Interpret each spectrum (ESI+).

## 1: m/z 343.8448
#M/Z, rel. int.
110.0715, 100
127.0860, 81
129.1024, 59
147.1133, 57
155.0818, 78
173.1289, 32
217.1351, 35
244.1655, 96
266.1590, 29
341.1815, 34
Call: Unassigned. RT = 3.3 min

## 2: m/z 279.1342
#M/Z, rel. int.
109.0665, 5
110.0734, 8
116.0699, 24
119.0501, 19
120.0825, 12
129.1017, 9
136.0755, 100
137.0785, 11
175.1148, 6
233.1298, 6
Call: Tentatively tyrosyl-proline, NC(Cc1ccc(O)cc1)C(=O)N1CCCC1C(=O)O or a related isomer (C14H18N2O4, [M+H]+). Likely class: Carboxylic acids and derivatives. Estimated probability 0.67. RT = 3.3 min.
Ranked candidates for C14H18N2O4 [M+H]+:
tyrosyl-proline, NC(Cc1ccc(O)cc1)C(=O)N1CCCC1C(=O)O: 49%
other: 51%
Peak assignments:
233.1298 C13H17N2O2+ loss of CH2O2
136.0755 C8H10NO+ loss of C6H9NO3
129.1017 C6H13N2O+ loss of C8H6O3
119.0501 C8H7O+ loss of C6H12N2O3
116.0699 C5H10NO2+ loss of C9H9NO2

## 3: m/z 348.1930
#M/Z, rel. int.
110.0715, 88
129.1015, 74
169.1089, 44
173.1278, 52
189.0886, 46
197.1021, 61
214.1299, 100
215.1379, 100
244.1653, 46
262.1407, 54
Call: No confident match or formula. RT = 3.3 min

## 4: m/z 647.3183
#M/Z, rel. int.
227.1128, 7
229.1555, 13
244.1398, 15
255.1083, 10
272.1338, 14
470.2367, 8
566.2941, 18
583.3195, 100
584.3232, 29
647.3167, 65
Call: Ion formula probably C26H47N8O9S+. Estimated probability 0.87. RT = 3.4 min.
Peak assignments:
647.3167 C26H47N8O9S+ (precursor)
583.3195 C25H43N8O8+ loss of CH4OS
244.1398 C9H18N5O3+
229.1555 C11H21N2O3+

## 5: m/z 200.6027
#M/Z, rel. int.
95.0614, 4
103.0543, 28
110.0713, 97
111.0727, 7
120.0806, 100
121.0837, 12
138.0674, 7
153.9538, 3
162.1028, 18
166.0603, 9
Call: No confident match or formula. RT = 3.4 min

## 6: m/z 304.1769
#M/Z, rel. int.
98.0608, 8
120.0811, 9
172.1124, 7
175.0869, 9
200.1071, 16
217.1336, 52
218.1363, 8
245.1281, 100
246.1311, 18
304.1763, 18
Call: Likely N=C(N)NCCCC1NC(=O)C(Cc2ccccc2)NC1=O or a close isomer (C15H21N5O2, [M+H]+). Likely class: Carboxylic acids and derivatives. Estimated probability 0.75. RT = 3.4 min.
Ranked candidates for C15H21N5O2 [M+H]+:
N=C(N)NCCCC1NC(=O)C(Cc2ccccc2)NC1=O: 75%
other: 25%
Peak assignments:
304.1763 C15H22N5O2+ (precursor)
245.1281 C14H17N2O2+ loss of CH5N3
217.1336 C13H17N2O+ loss of C2H5N3O
200.1071 C13H14NO+ loss of C2H8N4O
175.0869 C10H11N2O+ loss of C5H11N3O
172.1124 C12H14N+ loss of C3H8N4O2
120.0811 C8H10N+ loss of C7H12N4O2
98.0608 C5H8NO+

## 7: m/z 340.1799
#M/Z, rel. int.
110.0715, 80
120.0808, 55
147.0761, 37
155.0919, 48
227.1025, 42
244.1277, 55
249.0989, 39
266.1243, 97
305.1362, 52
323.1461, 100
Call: Small ions: 120.0808 C8H10N+. Commonly read as 120.0808 (phenylalanine immonium), though other structures fit. RT = 3.4 min

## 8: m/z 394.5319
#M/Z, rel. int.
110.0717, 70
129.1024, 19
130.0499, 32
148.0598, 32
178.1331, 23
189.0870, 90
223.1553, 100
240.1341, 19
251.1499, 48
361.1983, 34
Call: Small ions: 130.0499 C5H8NO3+. RT = 3.5 min

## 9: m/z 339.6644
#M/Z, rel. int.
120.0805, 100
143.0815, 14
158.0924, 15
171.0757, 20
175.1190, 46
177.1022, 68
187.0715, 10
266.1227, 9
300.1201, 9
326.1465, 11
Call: Small ions: 120.0805 C8H10N+. Commonly read as 120.0805 (phenylalanine immonium), though other structures fit. RT = 3.5 min

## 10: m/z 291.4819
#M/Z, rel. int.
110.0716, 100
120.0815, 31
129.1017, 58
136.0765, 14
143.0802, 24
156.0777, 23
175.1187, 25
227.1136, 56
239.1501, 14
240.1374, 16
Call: No confident match or formula. RT = 3.5 min

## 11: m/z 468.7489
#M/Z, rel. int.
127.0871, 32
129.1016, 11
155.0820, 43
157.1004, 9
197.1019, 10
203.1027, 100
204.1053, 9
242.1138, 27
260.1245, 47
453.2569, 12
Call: Small ions: 157.1004 C12H13+, 127.0871 C6H11N2O+. RT = 3.5 min

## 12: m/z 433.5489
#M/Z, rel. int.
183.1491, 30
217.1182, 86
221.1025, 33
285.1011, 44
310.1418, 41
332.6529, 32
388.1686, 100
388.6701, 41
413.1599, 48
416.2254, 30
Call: No annotation. RT = 3.7 min

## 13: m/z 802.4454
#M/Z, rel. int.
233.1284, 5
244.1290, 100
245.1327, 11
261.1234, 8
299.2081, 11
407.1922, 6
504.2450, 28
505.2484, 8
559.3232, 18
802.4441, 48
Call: Tentatively CC(NC(=O)C(N)CCCCN)C(=O)NC(C(=O)N1CCCC1C(=O)NC(Cc1ccc(O)cc1)C(=O)N1CCCC1C(=O)NC(CCC(N)=O)C(=O)O)C(C)C or a related isomer (C38H59N9O10, [M+H]+). Likely class: Carboxylic acids and derivatives. Estimated probability 0.52. RT = 3.7 min.
Ranked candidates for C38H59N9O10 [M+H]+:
CC(NC(=O)C(N)CCCCN)C(=O)NC(C(=O)N1CCCC1C(=O)NC(Cc1ccc(O)cc1)C(=O)N1CCCC1C(=O)NC(CCC(N)=O)C(=O)O)C(C)C: 52%
CC(N)C(=O)NC(CCCCN)C(=O)NC(C(=O)N1CCCC1C(=O)NC(Cc1ccc(O)cc1)C(=O)N1CCCC1C(=O)NC(CCC(N)=O)C(=O)O)C(C)C (in silico): 4%
other: 44%
Peak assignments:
802.4441 C38H60N9O10+ (precursor)
504.2450 C24H34N5O7+
299.2081 C14H27N4O3+
261.1234 C14H17N2O3+
244.1290 C10H18N3O4+
233.1284 C13H17N2O2+

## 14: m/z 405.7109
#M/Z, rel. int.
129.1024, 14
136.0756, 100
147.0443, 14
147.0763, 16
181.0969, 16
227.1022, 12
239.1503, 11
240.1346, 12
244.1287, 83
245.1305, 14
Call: Small ions: 147.0763 C5H11N2O3+. RT = 3.8 min

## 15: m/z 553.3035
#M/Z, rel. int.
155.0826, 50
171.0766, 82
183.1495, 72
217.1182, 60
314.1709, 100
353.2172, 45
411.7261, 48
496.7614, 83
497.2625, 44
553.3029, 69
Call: Unknown. RT = 3.9 min

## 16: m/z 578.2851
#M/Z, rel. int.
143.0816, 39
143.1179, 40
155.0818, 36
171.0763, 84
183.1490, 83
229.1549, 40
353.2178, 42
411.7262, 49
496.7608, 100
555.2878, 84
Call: Likely formula C24H43N5O9S ([M+H]+, ion C24H44N5O9S+). This scan alone may not settle the call. Estimated probability 0.80. RT = 3.9 min.
Peak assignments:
229.1549 C11H21N2O3+
183.1490 C10H19N2O+
171.0763 C7H11N2O3+
155.0818 C7H11N2O2+
143.1179 C7H15N2O+
143.0816 C6H11N2O2+

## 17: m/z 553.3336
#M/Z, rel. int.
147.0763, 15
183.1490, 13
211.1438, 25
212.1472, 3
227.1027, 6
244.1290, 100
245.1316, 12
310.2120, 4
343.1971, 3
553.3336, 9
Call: Tentatively CC(C)CC(N)C(=O)N1CCCC1C(=O)NC(C(=O)N1CCCC1C(=O)NC(CCC(N)=O)C(=O)O)C(C)C or a related isomer (C26H44N6O7, [M+H]+). Estimated probability 0.54. RT = 4.1 min.
Ranked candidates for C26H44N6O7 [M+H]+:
CC(C)CC(N)C(=O)N1CCCC1C(=O)NC(C(=O)N1CCCC1C(=O)NC(CCC(N)=O)C(=O)O)C(C)C: 54%
CCC(C)C(N)C(=O)N1CCCC1C(=O)NC(C(=O)N1CCCC1C(=O)NC(CCC(N)=O)C(=O)O)C(C)C (in silico): 7%
other: 39%
Peak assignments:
553.3336 C26H45N6O7+ (precursor)
244.1290 C10H18N3O4+
211.1438 C11H19N2O2+
183.1490 C10H19N2O+
147.0763 C5H11N2O3+

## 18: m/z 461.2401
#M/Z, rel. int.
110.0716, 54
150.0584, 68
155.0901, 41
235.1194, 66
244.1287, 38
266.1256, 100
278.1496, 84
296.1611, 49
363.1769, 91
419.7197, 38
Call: Unknown. RT = 4.1 min

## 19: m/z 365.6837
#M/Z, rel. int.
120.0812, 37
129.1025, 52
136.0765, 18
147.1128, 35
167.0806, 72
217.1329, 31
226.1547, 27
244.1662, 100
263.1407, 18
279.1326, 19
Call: Small ions: 147.1128 C6H15N2O2+, 136.0765 C8H10NO+, 120.0812 C8H10N+. Commonly read as 136.0765 (tyrosine immonium), 120.0812 (phenylalanine immonium), though other structures fit. RT = 4.1 min

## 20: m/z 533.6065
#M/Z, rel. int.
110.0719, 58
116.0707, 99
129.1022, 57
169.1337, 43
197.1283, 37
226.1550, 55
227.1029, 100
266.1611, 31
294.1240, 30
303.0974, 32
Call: Small ions: 116.0707 C5H10NO2+. RT = 4.2 min

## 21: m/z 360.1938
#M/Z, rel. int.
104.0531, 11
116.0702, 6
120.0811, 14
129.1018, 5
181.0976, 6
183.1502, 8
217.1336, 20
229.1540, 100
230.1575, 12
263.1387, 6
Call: Likely formula C16H29N3O4S ([M+H]+, ion C16H30N3O4S+). Estimated probability 0.91. RT = 4.2 min.
Ranked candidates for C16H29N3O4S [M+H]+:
Met-Pro-Ile, CCC(C)C(NC(=O)C1CCCN1C(=O)C(N)CCSC)C(=O)O: 26%
Met-Pro-Leu, CSCCC(N)C(=O)N1CCCC1C(=O)NC(CC(C)C)C(=O)O: 21%
other: 53%
Peak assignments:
263.1387 C14H19N2O3+ loss of C2H11NOS
229.1540 C11H21N2O3+ loss of C5H9NOS
217.1336 C13H17N2O+ loss of C3H13NO3S
183.1502 C10H19N2O+ loss of C6H11NO3S
181.0976 C9H13N2O2+ loss of C7H17NO2S
129.1018 C6H13N2O+
120.0811 C8H10N+
116.0702 C5H10NO2+
104.0531 C4H10NS+

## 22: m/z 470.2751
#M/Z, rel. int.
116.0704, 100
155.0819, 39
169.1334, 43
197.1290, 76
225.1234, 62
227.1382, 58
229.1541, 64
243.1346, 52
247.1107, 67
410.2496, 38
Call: Small ions: 116.0704 C5H10NO2+. RT = 4.5 min

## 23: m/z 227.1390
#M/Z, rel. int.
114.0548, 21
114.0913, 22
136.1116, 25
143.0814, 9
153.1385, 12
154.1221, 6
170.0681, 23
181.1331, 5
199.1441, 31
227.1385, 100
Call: Tentatively cyclo(L-Leu-L-4-Hyp), CC(C)CC1NC(=O)C2CC(O)CN2C1=O or a related isomer (C11H18N2O3, [M+H]+). Likely class: Carboxylic acids and derivatives. Estimated probability 0.57. RT = 4.5 min.
Ranked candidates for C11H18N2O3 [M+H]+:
cyclo(L-Leu-L-4-Hyp), CC(C)CC1NC(=O)C2CC(O)CN2C1=O: 14%
CCC(C)C1NC(=O)C2CC(O)CN2C1=O: 6%
other: 80%
Peak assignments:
227.1385 C11H19N2O3+ (precursor)
199.1441 C10H19N2O2+ loss of CO
181.1331 C10H17N2O+ loss of CH2O2
170.0681 C7H10N2O3+•
154.1221 C9H16NO+ loss of C2H3NO2
153.1385 C9H17N2+ loss of C2H2O3
143.0814 C6H11N2O2+ loss of C5H8O
136.1116 C9H14N+ loss of C2H5NO3
114.0913 C6H12NO+ loss of C5H7NO2
114.0548 C5H8NO2+ loss of C6H11NO

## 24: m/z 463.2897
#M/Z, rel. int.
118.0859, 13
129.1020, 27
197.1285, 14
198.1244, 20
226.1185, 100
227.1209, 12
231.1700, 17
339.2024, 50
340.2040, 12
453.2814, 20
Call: Small ions: 118.0859 C5H12NO2+. RT = 4.5 min

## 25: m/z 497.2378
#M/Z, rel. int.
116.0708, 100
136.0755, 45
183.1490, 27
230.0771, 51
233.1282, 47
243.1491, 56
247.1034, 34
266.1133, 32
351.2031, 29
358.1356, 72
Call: Small ions: 116.0708 C5H10NO2+. RT = 5.2 min

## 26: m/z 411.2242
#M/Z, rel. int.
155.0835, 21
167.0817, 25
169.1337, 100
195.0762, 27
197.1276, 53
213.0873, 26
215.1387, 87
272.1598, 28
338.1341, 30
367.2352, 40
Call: Losses from the precursor: CO2 to 367.2352. RT = 5.5 min

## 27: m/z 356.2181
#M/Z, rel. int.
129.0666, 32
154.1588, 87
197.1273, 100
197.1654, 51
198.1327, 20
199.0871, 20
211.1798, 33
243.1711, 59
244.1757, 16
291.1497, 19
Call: Ion formula probably C17H30N3O5+. Estimated probability 0.66. RT = 5.6 min.
Peak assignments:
243.1711 C12H23N2O3+ loss of C5H7NO2
211.1798 C12H23N2O+ loss of C5H7NO4
197.1654 C11H21N2O+ loss of C6H9NO4
154.1588 C10H20N+
129.0666 C5H9N2O2+

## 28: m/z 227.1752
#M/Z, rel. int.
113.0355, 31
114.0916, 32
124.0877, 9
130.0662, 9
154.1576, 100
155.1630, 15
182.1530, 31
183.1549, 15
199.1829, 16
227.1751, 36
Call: Ion formula probably C12H23N2O2+. This spectrum alone may not be enough to confirm it. RT = 5.7 min

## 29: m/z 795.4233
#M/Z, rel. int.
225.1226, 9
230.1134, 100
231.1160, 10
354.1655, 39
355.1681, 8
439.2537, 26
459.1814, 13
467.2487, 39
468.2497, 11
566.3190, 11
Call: Likely formula C36H58N8O12 ([M+H]+, ion C36H59N8O12+). Estimated probability 0.79. RT = 5.8 min.
Ranked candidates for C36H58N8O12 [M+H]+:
CCC(C)C(NC(=O)C(CCC(=O)O)NC(=O)C(CC(C)C)NC(=O)C1CCC(=O)N1)C(=O)NC(C(=O)N1CCCC1C(=O)NC(CC(N)=O)C(=O)O)C(C)C (in silico): 8%
CCC(C)C(NC(=O)C1CCC(=O)N1)C(=O)NC(CCC(=O)O)C(=O)NC(C(=O)NC(C(=O)N1CCCC1C(=O)NC(CC(N)=O)C(=O)O)C(C)C)C(C)CC (in silico): 3%
other: 89%
Peak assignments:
230.1134 C9H16N3O4+
225.1226 C11H17N2O3+

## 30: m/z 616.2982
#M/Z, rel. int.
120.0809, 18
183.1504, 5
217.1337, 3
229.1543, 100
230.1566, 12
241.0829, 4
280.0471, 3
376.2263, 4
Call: Likely formula C30H41N5O9 ([M+H]+, ion C30H42N5O9+). Estimated probability 0.81. RT = 5.9 min.
Ranked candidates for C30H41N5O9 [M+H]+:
CCC(C)C(NC(=O)C1CCCN1C(=O)C(Cc1ccccc1)NC(=O)C(CCC(=O)O)NC(=O)C1CCC(=O)N1)C(=O)O (in silico): 7%
CC(C)CC(NC(=O)C1CCCN1C(=O)C(Cc1ccccc1)NC(=O)C(CCC(=O)O)NC(=O)C1CCC(=O)N1)C(=O)O (in silico): 4%
other: 89%
Peak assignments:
229.1543 C11H21N2O3+
183.1504 C10H19N2O+
120.0809 C8H10N+

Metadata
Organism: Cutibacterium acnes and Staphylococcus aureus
Instrument: maXis
Sample: extract: methanol-water (4:1); material: culture XAD16 extract; strain: KPA171202 and JE2; treatment: coculture; setting: anaerobic; method: C18 reversed phase, maXis Q-TOF, ESI positive; medium: BHI with XAD16
Study: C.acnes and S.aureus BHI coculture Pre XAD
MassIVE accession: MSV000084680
